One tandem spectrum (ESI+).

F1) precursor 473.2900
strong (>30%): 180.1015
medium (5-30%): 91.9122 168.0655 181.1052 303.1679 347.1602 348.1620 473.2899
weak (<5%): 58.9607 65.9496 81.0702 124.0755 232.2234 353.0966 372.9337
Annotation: Ion formula probably C28H41O6+. A better scan would help confirm this. Some main peaks are unassigned, so the spectrum may be mixed. Eluted at 3.8 min.

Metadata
Organism: Mus musculus
Mass spectrometer: Q Exactive
Sample: time: necropsy; extract: methanol-water (1:1); sleep: ad libitum; material: stool; strain: C57BL/6N; treatment: BBS (control); method: C18 reverse phase, positive mode, Q Exactive; latitude and longitude as deposited: 42.06 N, 87.67 W
Data set: ONR Primary - Stool
Keywords: sleep, GNPS, ONR, Stool, Metabolomics
Accession: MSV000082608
